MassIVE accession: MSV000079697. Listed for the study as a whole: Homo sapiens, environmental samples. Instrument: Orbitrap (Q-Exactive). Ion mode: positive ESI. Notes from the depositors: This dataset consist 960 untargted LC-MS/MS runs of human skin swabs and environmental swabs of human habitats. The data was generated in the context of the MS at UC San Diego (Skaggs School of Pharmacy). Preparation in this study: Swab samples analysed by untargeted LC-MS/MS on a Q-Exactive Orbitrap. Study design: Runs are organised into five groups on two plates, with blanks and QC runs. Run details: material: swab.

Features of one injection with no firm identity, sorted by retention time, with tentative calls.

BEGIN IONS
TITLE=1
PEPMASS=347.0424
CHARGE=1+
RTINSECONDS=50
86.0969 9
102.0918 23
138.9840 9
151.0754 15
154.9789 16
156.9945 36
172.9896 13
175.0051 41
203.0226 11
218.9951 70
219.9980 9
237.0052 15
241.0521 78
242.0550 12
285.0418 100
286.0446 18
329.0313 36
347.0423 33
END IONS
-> Small ions: 102.0918 C5H12NO+, 86.0969 C5H12N+. No formula scored well. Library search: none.

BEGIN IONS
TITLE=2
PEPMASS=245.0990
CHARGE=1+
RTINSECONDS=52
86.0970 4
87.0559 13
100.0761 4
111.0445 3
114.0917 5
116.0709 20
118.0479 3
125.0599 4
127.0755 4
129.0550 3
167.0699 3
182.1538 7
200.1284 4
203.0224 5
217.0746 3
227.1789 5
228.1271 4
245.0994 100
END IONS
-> No formula scored well. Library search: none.

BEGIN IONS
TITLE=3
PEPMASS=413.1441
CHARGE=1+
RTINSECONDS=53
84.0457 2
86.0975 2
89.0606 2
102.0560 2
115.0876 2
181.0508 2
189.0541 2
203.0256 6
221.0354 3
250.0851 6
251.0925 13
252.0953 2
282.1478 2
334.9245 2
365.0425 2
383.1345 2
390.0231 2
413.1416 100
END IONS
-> Neutral losses: CH2O to 383.1345, C6H10O5 to 251.0925. Small ions: 89.0606 C4H9O2+. Often a marker: 89.0606 (polyethylene glycol unit); isomers are possible. No formula scored well. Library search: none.

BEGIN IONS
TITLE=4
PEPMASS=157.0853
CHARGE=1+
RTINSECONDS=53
83.0497 7 C5H7O+ (loss of C3H6O2)
93.0704 11 C7H9+ (loss of CH2O2 + H2O)
95.0497 9 C6H7O+ (loss of C2H6O2)
97.0289 40 C5H5O2+ (loss of C3H8O)
97.0652 100 C6H9O+ (loss of C2H4O2)
98.0605 10
99.0444 12 C5H7O2+ (loss of C3H6O)
111.0443 15 C6H7O2+ (loss of C2H6O)
111.0807 32 C7H11O+ (loss of CH2O2)
112.0761 38
113.0600 14 C6H9O2+ (loss of C2H4O)
114.0916 9
125.0028 10
128.9509 15
135.9454 9
139.0754 32 C8H11O2+ (loss of H2O)
146.9614 9
157.0852 23 C8H13O3+ precursor
END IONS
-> Ion formula probably C8H13O3+. This scan alone may not settle the call. Confidence 0.68.

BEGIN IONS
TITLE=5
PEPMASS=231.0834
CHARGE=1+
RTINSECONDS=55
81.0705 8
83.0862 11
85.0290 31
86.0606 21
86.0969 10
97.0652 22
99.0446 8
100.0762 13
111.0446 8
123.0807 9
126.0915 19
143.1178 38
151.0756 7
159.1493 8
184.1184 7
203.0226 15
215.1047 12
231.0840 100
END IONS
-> Small ions: 81.0705 C6H9+. No formula scored well. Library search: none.

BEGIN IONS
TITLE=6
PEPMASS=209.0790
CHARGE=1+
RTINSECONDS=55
87.0447 45 C4H7O2+
89.0603 41 C4H9O2+
103.0394 48 C4H7O3+
109.0652 17 C7H9O+
121.0651 55 C8H9O+ (loss of C3H4O3)
136.0758 47
137.0611 14
149.0615 34
150.0931 19
163.0985 20
164.0703 32
165.0543 21 C9H9O3+ (loss of C2H4O)
167.0703 100 C9H11O3+ (loss of C2H2O)
187.0478 16
193.0132 19
193.0981 44
205.0556 26
209.0815 46 C11H13O4+ precursor
END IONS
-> Ion C11H13O4+, likely [M+H]+ of C11H12O4; structure open. Confidence 0.71.

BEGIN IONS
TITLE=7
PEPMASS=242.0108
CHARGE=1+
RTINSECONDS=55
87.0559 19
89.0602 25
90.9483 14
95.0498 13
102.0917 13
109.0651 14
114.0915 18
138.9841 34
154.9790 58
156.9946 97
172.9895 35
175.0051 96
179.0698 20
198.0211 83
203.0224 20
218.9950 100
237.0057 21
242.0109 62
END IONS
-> Reads as iron adduct ion (FeC8H12NO4+). Confidence 0.91.

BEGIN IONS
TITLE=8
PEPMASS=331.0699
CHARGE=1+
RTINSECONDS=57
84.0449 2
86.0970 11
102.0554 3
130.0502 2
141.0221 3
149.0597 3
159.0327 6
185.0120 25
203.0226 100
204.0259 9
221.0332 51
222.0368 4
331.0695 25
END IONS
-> Neutral losses: C6H10O4 to 185.0120. Small ions: 86.0970 C5H12N+. Candidate ion formulas, none certain: C12H16N2O7P+ (score 0.17, explains 85%); C11H15N4O6S+ (score 0.09, explains 89%). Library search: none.

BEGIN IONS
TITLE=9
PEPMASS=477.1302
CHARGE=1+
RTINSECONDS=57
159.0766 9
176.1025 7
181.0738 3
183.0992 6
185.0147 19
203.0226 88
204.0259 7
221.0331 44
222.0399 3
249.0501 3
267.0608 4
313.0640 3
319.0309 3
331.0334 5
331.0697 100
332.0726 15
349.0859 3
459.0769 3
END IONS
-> Reads as metal adduct ion. This scan alone may not settle the call. Confidence 0.60.

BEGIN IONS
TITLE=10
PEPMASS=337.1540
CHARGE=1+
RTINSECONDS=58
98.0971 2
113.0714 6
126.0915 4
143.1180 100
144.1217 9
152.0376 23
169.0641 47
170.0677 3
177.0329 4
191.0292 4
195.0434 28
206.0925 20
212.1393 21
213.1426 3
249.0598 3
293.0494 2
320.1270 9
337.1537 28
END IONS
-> Candidate ion formulas, none certain: C12H25N4O5S+ (score 0.72, explains 80%). The first would be C12H24N4O5S as [M+H]+. Assuming C12H25N4O5S+: assigned ions: 320.1270 C12H22N3O5S+, 212.1393 C10H18N3O2+, 206.0925 C10H12N3O2+, 195.0434 C5H11N2O4S+, 169.0641 C4H13N2O3S+, 152.0376 C4H10NO3S+, 143.1180 C7H15N2O+, 126.0915 C7H12NO+, 113.0714 C5H9N2O+. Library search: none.

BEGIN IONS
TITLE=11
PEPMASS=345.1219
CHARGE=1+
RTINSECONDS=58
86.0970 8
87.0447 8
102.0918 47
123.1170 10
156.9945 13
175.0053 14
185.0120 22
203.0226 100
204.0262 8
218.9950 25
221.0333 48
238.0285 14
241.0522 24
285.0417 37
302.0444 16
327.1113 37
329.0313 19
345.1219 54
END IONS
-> Neutral losses: H2O to 327.1113. Small ions: 123.1170 C9H15+, 102.0918 C5H12NO+, 87.0447 C4H7O2+, 86.0970 C5H12N+. No formula scored well. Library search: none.

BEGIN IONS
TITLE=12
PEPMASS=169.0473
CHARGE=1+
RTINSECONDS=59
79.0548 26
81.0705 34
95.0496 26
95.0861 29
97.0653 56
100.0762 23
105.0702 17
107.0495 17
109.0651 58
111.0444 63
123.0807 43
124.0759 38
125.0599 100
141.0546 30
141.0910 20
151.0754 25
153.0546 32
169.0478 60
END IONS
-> Ion C6H10NaO4+, likely [M+Na]+ of C6H10O4; structure open.

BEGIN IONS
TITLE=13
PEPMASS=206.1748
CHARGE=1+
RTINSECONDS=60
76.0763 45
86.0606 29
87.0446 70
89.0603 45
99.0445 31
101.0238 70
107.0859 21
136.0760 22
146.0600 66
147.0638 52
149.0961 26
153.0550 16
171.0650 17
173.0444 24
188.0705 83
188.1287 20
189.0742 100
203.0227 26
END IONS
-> Ion formula probably C10H24NO3+. Much of the strong signal is not assigned to this ion.

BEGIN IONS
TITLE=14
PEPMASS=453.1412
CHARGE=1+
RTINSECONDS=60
85.0297 3
123.0443 53 C7H7O2+
124.0489 5
139.0390 100 C7H7O3+
140.0425 9
147.0441 15 C9H7O2+
151.0409 4
165.0546 23 C9H9O3+
169.0511 4
207.0682 6
273.0800 3
291.0858 33 C15H15O6+
292.0902 6
END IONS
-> [M+H]+ of C21H24O11; a weak lead is Catechin 7-O-glucopyranoside, OCC1OC(Oc2cc(O)c3c(c2)OC(c2ccc(O)c(O)c2)C(O)C3)C(O)C(O)C1O or something close to it. Class: Flavonoids. Confidence 0.50.
Candidates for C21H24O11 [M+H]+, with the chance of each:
0.50 Catechin 7-O-glucopyranoside, OCC1OC(Oc2cc(O)c3c(c2)OC(c2ccc(O)c(O)c2)C(O)C3)C(O)C(O)C1O
0.17 Catechin-5-O-glucoside, OCC1OC(Oc2cc(O)cc3c2CC(O)C(c2ccc(O)c(O)c2)O3)C(O)C(O)C1O
0.07 Catechin 4'-O-glucopyranoside, OCC1OC(Oc2ccc(C3Oc4cc(O)cc(O)c4CC3O)cc2O)C(O)C(O)C1O
0.05 Catechin 3'-glucoside, OCC1OC(Oc2cc(C3Oc4cc(O)cc(O)c4CC3O)ccc2O)C(O)C(O)C1O
0.21 none of these

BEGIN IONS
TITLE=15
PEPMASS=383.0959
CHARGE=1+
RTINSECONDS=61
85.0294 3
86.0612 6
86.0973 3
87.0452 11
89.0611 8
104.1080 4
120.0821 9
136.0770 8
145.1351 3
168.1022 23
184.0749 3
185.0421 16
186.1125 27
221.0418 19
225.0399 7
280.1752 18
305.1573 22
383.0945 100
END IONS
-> Small ions: 86.0973 C5H12N+. No formula scored well. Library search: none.
